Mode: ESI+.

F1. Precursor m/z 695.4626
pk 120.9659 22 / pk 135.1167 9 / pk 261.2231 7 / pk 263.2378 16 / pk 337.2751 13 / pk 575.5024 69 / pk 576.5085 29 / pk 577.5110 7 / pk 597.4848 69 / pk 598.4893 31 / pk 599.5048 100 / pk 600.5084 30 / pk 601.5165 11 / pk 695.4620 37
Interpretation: Ion formula C37H69NaO8P+; adduct and structure open. It comes off at 598 s.

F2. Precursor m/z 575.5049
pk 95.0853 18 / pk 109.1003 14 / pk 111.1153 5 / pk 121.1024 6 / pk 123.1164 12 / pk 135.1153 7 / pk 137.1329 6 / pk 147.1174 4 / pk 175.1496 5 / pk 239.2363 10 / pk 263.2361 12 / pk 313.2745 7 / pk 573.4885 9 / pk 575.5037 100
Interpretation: Tentative composition C37H67O4+. (p = 0.56). It comes off at 626 s.
Assigned peaks: 95.0853 C7H11+; 109.1003 C8H13+; 123.1164 C9H15+; 137.1329 C10H17+; 147.1174 C11H15+; 239.2363 C16H31O+; 263.2361 C18H31O+; 313.2745 C19H37O3+; 575.5037 C37H67O4+ (precursor)

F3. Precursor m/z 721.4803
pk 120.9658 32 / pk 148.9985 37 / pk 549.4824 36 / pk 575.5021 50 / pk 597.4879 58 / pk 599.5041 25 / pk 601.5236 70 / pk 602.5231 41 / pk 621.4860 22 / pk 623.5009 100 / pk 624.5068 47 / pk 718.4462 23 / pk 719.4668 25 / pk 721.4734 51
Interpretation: Likely formula C39H71O8P ([M+Na]+, ion C39H71NaO8P+). Likely class: Glycerophospholipids. (p = 0.88). It comes off at 627 s.
Assigned peaks: 549.4824 C33H66NaO4+; 623.5009 C39H68NaO4+ loss of H3PO4

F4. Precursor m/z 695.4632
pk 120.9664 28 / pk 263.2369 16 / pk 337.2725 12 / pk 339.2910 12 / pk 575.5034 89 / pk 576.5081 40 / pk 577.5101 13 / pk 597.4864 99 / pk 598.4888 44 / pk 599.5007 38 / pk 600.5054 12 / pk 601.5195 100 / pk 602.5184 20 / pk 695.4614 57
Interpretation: Ion formula C37H69NaO8P+; adduct and structure open. It comes off at 630 s.

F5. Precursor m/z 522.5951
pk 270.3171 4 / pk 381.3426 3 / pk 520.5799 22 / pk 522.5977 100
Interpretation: Tentative composition C36H76N+. A better scan would help confirm this. It comes off at 646 s.

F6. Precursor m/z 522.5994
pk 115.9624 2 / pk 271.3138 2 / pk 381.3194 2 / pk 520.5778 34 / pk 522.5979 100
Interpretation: Reads as inorganic or metal-containing ion. (p = 0.65). It comes off at 690 s.

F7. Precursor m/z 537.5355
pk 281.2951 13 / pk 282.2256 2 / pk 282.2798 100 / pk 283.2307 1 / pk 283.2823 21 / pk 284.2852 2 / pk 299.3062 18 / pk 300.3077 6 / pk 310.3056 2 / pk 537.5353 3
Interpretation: [M+H]+ of C34H68N2O2; a weak lead is N-[2-(hexadecanoylamino)ethyl]hexadecanamide, CCCCCCCCCCCCCCCC(=O)NCCNC(=O)CCCCCCCCCCCCCCC or something close to it. Likely class: Fatty Acyls. (p = 0.68). It comes off at 719 s.
Assigned peaks: 281.2951 C18H37N2+; 282.2798 C18H36NO+; 299.3062 C18H39N2O+; 537.5353 C34H69N2O2+ (precursor)
Ranked candidates for C34H68N2O2 [M+H]+: N-[2-(hexadecanoylamino)ethyl]hexadecanamide, CCCCCCCCCCCCCCCC(=O)NCCNC(=O)CCCCCCCCCCCCCCC (0.68); none of these (0.32)

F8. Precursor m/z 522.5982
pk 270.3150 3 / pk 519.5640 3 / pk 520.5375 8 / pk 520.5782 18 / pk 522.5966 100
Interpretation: Tentative composition C36H76N+. It comes off at 726 s.

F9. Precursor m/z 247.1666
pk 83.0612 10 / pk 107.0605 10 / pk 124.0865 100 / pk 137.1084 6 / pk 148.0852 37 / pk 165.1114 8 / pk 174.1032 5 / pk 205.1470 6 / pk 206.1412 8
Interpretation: Tentative composition C12H19N6+. This spectrum alone may not be enough to confirm it. (p = 0.77). It comes off at 788 s.
Assigned peaks: 83.0612 C4H7N2+; 107.0605 C6H7N2+; 124.0865 C6H10N3+; 174.1032 C10H12N3+ loss of C2H7N3

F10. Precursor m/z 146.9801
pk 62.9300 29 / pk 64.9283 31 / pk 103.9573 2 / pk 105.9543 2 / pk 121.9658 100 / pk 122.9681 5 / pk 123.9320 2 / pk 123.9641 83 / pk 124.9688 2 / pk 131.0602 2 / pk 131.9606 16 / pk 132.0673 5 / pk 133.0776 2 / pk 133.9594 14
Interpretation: Reads as inorganic or metal-containing ion. (p = 0.80). It comes off at 789 s.

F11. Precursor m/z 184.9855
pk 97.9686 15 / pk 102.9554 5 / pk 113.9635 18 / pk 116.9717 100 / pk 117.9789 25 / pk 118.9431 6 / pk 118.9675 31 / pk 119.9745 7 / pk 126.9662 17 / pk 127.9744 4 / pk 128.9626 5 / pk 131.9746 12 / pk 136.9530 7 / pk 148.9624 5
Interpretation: Reads as inorganic or metal-containing ion. (p = 0.80). It comes off at 796 s.

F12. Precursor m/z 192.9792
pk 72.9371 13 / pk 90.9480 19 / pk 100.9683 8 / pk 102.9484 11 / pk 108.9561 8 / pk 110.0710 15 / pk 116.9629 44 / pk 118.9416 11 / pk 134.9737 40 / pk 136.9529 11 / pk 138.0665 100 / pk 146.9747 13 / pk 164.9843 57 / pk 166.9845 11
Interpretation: Reads as inorganic or metal-containing ion. (p = 0.80). It comes off at 799 s.

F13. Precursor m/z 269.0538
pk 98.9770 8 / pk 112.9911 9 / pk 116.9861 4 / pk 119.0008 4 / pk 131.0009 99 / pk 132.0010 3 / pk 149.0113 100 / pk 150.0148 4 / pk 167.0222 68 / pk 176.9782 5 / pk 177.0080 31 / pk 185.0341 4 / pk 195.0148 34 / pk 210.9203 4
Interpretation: Reads as metal adduct ion. (p = 0.70). It comes off at 802 s.

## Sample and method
Source given for the study: food metagenome
MS platform: maXis
Sample: extract: ethanol extraction; material: Monster (probably); method: C18 RP-UHPLC, positive mode, Bruker maXis Impact; beverage category: soda
Dataset: GFOP beverage
